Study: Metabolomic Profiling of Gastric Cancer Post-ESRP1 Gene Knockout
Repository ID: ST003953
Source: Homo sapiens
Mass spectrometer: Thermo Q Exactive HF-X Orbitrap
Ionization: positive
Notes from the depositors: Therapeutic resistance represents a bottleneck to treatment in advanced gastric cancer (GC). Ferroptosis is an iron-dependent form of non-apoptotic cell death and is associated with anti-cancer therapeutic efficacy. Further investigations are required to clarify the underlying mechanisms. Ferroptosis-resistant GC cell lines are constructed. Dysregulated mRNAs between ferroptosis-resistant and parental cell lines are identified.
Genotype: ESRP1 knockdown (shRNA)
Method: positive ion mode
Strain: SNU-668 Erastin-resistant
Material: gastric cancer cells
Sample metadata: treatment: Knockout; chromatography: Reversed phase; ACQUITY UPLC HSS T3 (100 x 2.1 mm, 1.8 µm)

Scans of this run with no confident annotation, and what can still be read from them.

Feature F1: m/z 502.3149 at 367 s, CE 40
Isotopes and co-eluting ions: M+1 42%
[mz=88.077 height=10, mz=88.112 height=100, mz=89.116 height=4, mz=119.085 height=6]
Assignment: By mass alone: 88.112 C5H14N+. Tentative formulas, best first: C29H44NO6+, score 0.42.

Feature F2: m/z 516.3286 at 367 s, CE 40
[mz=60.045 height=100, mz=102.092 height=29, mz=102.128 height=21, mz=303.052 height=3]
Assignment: Ion formula probably C28H47NNaO6+. This ion alone may not settle the call. The spectrum may be mixed.
Fragment ions: 60.045 = C2H6NO+; 102.092 = C5H12NO+; 102.128 = C6H16N+

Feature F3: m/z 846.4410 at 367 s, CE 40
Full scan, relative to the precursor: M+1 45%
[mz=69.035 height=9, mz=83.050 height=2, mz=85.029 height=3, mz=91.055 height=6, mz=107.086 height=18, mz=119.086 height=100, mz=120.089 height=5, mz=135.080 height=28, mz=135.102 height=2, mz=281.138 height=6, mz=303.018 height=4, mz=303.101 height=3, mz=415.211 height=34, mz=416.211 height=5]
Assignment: By mass alone: 119.086 C9H11+, 107.086 C8H11+, 91.055 C7H7+.

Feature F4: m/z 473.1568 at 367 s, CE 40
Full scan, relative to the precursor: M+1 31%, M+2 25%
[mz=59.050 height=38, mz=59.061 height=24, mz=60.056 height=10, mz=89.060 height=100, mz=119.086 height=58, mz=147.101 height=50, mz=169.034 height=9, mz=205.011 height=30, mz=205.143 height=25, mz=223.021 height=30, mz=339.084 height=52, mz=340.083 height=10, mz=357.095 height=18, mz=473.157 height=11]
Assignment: Tentative formulas, best first: C19H26N6NaO5S+, score 0.53. The first would be C19H26N6O5S as [M+Na]+. Assuming C19H26N6NaO5S+: fragments: 357.095 C10H18N6NaO5S+, 340.083 C14H15N5NaO2S+, 147.101 C7H15O3+, 119.086 C9H11+, 59.061 C2H7N2+, 59.050 C3H7O+.

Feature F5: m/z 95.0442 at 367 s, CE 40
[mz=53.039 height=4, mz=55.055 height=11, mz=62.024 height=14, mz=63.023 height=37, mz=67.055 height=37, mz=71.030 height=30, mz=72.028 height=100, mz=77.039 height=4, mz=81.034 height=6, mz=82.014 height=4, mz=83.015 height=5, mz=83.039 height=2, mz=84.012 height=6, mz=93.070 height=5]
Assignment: Not annotated. The spectrum may be mixed.

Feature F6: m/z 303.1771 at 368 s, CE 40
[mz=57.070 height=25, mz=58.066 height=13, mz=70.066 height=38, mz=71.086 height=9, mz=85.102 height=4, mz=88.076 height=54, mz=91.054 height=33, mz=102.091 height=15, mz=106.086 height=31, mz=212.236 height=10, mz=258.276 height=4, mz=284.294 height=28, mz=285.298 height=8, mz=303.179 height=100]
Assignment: By mass alone: 106.086 C4H12NO2+, 102.091 C5H12NO+, 91.054 C7H7+, 88.076 C4H10NO+, 85.102 C6H13+, 71.086 C5H11+, 70.066 C4H8N+, 58.066 C3H8N+, 57.070 C4H9+. Commonly read as 91.054 (benzyl or tropylium), 70.066 (proline immonium), though other structures fit. The spectrum may be mixed.

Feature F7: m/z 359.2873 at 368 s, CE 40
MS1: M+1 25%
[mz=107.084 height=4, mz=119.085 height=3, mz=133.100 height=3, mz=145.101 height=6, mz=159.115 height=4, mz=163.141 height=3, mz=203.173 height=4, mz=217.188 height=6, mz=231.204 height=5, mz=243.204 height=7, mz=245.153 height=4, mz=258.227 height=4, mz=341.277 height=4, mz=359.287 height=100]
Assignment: Neutral losses: H2O to 341.277. By mass alone: 119.085 C9H11+.

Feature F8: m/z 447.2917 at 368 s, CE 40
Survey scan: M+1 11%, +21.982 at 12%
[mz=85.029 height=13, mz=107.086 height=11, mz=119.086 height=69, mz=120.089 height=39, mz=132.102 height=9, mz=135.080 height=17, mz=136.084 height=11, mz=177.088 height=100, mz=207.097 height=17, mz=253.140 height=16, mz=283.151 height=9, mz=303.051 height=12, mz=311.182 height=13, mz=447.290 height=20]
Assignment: By mass alone: 132.102 C6H14NO2+, 119.086 C9H11+, 107.086 C8H11+, 85.029 C4H5O2+.

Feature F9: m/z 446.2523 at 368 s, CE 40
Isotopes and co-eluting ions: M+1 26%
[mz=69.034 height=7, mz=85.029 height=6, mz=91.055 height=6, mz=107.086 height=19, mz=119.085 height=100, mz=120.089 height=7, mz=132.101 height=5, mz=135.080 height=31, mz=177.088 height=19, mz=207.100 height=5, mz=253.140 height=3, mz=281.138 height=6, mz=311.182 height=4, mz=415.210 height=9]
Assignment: C25H36NO6+; most likely C25H32O6 as [M+NH4]+. No structure assigned. This scan alone may not settle the call.
Ranked candidates for C25H32O6 [M+NH4]+: Cc1ccc(C2OC(C(O)CO)C3OC(c4ccc(C)c(C)c4)OC(C)C3O2)cc1C (12%); Cc1ccc(C2OC3COC(c4ccc(C(C)C)cc4)OC3C(C(O)CO)O2)cc1C (8%); Cc1ccc(C2OCC3OC(c4ccc(C(C)C)cc4)OC(C(O)CO)C3O2)cc1C (5%); not listed (75%)
Fragment ions: 69.034 = C4H5O+; 85.029 = C4H5O2+; 91.055 = C7H7+; 107.086 = C8H11+; 119.085 = C9H11+; 135.080 = C9H11O+; 281.138 = C15H21O5+

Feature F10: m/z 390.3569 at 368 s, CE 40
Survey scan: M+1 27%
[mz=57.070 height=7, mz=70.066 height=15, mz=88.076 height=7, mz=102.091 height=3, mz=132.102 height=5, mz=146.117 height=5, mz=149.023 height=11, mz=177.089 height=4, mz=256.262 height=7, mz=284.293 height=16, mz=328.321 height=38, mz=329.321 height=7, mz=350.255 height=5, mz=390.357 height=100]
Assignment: Likely CCCCCCCCCCCCCCN(CCOCCO)CCOCCO or a close isomer (C22H47NO4, [M+H]+).
Ranked candidates for C22H47NO4 [M+H]+: CCCCCCCCCCCCCCN(CCOCCO)CCOCCO (73%); not listed (27%)
Fragment ions: 57.070 = C4H9+; 70.066 = C4H8N+; 88.076 = C4H10NO+; 102.091 = C5H12NO+; 132.102 = C6H14NO2+; 146.117 = C7H16NO2+; 328.321 = C20H42NO2+ (loss of C2H6O2); 390.357 = precursor

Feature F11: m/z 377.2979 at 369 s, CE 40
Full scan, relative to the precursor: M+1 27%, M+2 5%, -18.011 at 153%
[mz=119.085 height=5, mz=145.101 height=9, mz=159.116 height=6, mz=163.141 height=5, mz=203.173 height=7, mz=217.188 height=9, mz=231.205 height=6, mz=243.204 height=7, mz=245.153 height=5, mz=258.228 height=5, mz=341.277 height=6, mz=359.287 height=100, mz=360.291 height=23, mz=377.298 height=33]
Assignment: Neutral losses: H2O to 359.287. By mass alone: 119.085 C9H11+.

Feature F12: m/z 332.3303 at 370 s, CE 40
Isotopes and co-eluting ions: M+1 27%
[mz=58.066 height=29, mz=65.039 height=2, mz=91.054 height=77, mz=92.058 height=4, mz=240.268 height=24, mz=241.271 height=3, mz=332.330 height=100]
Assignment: Likely Benzyl-dimethyl-tetradecylammonium, CCCCCCCCCCCCCC[N+](C)(C)Cc1ccccc1 or a close isomer (C23H42N, [M]+).
Ranked candidates for C23H42N [M]+: Benzyl-dimethyl-tetradecylammonium, CCCCCCCCCCCCCC[N+](C)(C)Cc1ccccc1 (86%); not listed (14%)
Fragment ions: 58.066 = C3H8N+; 91.054 = C7H7+; 332.330 = precursor

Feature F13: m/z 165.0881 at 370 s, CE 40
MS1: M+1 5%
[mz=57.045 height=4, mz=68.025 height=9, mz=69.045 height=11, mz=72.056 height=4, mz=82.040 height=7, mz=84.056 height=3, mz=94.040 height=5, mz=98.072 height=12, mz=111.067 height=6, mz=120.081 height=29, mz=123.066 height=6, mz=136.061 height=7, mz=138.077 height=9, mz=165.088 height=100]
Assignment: Ion formula probably C6H9N6+. This spectrum alone may not be enough to confirm it.
Fragment ions: 57.045 = C2H5N2+; 69.045 = C3H5N2+ (loss of C3H4N4); 82.040 = C3H4N3+ (loss of C3H5N3); 84.056 = C3H6N3+ (loss of C3H3N3); 94.040 = C4H4N3+ (loss of C2H5N3); 98.072 = C4H8N3+ (loss of C2HN3); 111.067 = C4H7N4+ (loss of C2H2N2); 123.066 = C5H7N4+ (loss of CH2N2); 136.061 = C5H6N5+ (loss of CH3N); 138.077 = C5H8N5+ (loss of HCN); 165.088 = precursor

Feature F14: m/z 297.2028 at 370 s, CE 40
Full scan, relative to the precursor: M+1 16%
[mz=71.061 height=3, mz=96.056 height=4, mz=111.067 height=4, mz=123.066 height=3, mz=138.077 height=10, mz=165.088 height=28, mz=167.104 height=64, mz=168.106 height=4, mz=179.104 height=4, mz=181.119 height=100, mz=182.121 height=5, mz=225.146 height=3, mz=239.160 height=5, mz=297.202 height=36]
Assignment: Not annotated.

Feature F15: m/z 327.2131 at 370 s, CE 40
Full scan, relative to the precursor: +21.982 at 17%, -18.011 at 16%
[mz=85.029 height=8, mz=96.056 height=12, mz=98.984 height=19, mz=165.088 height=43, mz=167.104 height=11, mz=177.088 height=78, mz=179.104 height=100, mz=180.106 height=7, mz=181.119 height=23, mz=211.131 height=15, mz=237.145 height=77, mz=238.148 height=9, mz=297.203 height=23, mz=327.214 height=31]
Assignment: Neutral losses: CH2O to 297.203. By mass alone: 96.056 C4H6N3+, 85.029 C4H5O2+.

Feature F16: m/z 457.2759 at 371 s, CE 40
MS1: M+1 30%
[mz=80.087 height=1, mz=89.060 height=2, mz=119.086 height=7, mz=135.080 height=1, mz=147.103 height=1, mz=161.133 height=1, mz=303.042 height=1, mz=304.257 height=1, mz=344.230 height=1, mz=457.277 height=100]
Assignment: By mass alone: 161.133 C12H17+, 119.086 C9H11+, 89.060 C4H9O2+. Commonly read as 89.060 (polyethylene glycol unit), though other structures fit.

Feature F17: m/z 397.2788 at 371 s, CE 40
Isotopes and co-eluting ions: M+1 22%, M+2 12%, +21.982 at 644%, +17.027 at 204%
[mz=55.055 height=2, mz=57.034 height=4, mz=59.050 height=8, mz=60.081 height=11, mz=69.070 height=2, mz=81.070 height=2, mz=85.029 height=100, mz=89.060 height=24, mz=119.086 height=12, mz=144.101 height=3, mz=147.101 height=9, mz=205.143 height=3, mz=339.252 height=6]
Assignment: Ion formula probably C19H41O8+.
Ranked candidates for C19H40O8 [M+H]+: CC(CO)OCC(C)OCC(C)OCC(C)OCC(C)OCCOCCO (in silico) (7%); COCC(O)COC(C)COC(C)COC(C)COC(C)COC(C)CO (5%); not listed (88%)
Fragment ions: 59.050 = C3H7O+; 85.029 = C4H5O2+; 89.060 = C4H9O2+; 119.086 = C9H11+; 147.101 = C7H15O3+

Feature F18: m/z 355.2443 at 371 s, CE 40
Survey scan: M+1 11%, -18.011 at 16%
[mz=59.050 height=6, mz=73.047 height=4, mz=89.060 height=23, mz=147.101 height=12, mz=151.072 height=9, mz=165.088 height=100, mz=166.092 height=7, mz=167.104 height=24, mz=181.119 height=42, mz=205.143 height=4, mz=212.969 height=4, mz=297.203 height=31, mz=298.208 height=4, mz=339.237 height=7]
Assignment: By mass alone: 89.060 C4H9O2+, 59.050 C3H7O+. Commonly read as 89.060 (polyethylene glycol unit), though other structures fit.

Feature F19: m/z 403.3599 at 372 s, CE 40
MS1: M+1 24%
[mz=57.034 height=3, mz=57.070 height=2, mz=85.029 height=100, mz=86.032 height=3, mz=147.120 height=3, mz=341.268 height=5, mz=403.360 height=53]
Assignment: By mass alone: 85.029 C4H5O2+. Tentative formulas, best first: C24H51O2S+, score 0.11.

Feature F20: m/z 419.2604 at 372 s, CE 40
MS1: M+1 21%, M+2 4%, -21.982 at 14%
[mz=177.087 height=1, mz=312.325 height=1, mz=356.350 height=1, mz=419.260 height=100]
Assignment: Ion formula probably C19H40NaO8+. This ion alone may not settle the call.

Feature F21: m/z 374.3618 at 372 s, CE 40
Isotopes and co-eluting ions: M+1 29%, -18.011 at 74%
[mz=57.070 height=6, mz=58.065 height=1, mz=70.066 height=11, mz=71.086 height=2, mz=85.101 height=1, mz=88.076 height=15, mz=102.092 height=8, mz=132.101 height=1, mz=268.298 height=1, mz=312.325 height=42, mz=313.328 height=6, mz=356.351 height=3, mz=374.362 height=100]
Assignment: Ion formula C22H48NO3+; adduct and structure open.

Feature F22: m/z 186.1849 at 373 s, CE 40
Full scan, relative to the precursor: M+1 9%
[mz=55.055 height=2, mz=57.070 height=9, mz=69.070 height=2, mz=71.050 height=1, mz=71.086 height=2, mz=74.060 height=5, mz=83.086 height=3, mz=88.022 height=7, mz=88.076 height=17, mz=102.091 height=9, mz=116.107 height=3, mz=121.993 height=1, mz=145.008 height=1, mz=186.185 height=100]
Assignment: Tentatively undecanamide, CCCCCCCCCCC(N)=O or a related isomer (C11H23NO, [M+H]+).
Ranked candidates for C11H23NO [M+H]+: undecanamide, CCCCCCCCCCC(N)=O (65%); not listed (35%)
Fragment ions: 55.055 = C4H7+; 57.070 = C4H9+; 69.070 = C5H9+; 71.050 = C4H7O+; 71.086 = C5H11+; 74.060 = C3H8NO+; 83.086 = C6H11+; 88.076 = C4H10NO+ (loss of C7H14); 102.091 = C5H12NO+ (loss of C6H12); 116.107 = C6H14NO+ (loss of C5H10); 186.185 = precursor

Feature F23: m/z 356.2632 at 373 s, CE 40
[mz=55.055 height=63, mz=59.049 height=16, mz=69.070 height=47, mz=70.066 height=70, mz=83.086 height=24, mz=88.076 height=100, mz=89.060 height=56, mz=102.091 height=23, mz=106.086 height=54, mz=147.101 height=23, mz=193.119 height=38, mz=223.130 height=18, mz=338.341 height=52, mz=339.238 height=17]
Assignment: Ion formula probably C16H38NO7+. The spectrum may be mixed.
Fragment ions: 55.055 = C4H7+; 59.049 = C3H7O+; 69.070 = C5H9+; 83.086 = C6H11+; 89.060 = C4H9O2+; 147.101 = C7H15O3+; 339.238 = C16H35O7+ (loss of NH3)

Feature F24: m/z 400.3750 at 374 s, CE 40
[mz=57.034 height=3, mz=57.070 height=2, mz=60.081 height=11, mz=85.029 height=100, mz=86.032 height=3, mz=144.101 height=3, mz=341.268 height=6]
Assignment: By mass alone: 85.029 C4H5O2+, 60.081 C3H10N+. Commonly read as 85.029 (the acylcarnitine marker), though other structures fit. The spectrum may be mixed.

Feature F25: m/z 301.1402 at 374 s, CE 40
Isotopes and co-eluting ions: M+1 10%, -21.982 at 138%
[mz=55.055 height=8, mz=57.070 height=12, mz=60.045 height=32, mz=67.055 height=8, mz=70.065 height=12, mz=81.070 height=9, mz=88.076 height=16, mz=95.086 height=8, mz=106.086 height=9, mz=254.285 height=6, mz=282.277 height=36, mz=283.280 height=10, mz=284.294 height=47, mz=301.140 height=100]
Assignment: By mass alone: 106.086 C4H12NO2+, 95.086 C7H11+, 88.076 C4H10NO+, 81.070 C6H9+, 70.065 C4H8N+, 67.055 C5H7+, 60.045 C2H6NO+, 57.070 C4H9+, 55.055 C4H7+. Commonly read as 70.065 (proline immonium), though other structures fit.

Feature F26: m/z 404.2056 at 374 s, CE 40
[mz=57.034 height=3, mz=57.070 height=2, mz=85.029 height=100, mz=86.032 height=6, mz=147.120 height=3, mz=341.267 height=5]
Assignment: Ion formula probably C22H30NO6+. The spectrum may be mixed.
Ranked candidates for C22H26O6 [M+NH4]+: Tofogliflozin, CCc1ccc(Cc2ccc3c(c2)C2(OC3)OC(CO)C(O)C(O)C2O)cc1 (30%); Cc1ccc(C2OC3COC(c4ccc(C)cc4)OC3C(C(O)CO)O2)cc1 (3%); not listed (67%)
Fragment ions: 85.029 = C4H5O2+

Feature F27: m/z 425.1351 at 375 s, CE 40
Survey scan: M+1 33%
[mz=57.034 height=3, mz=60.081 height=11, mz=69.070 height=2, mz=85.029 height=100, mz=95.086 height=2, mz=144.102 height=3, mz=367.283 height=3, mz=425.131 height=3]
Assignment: Tentatively Cc1ccc(C2OC3COC(c4ccc(C)cc4)OC3C(C(O)CO)O2)cc1 (C22H26O6, [M+K]+). This ion alone may not settle the call.
Fragment ions: 85.029 = C4H5O2+

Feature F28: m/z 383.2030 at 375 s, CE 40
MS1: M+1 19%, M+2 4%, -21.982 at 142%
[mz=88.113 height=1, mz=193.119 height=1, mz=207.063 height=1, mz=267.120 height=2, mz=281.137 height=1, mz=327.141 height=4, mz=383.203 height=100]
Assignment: Likely Tributyl citrate, CCCCOC(=O)CC(O)(CC(=O)OCCCC)C(=O)OCCCC (C18H32O7, [M+Na]+).
Ranked candidates for C18H32O7 [M+Na]+: Tributyl citrate, CCCCOC(=O)CC(O)(CC(=O)OCCCC)C(=O)OCCCC (86%); tris(2-methylpropyl) 2-hydroxypropane-1,2,3-tricarboxylate, CC(C)COC(=O)CC(O)(CC(=O)OCC(C)C)C(=O)OCC(C)C (6%); not listed (8%)
Fragment ions: 207.063 = C9H12NaO4+; 267.120 = C12H20NaO5+; 281.137 = C13H22NaO5+; 327.141 = C14H24NaO7+ (loss of C4H8); 383.203 = precursor

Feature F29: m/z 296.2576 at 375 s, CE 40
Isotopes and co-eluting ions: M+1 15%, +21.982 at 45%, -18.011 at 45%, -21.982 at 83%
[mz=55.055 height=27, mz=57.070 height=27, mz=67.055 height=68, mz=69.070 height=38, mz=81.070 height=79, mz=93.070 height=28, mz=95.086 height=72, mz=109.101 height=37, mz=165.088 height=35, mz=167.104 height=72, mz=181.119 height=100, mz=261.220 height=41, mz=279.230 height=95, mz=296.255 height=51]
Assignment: Neutral losses: H2O + NH3 to 261.220. By mass alone: 109.101 C8H13+, 95.086 C7H11+, 93.070 C7H9+, 81.070 C6H9+, 69.070 C5H9+, 67.055 C5H7+, 57.070 C4H9+, 55.055 C4H7+.
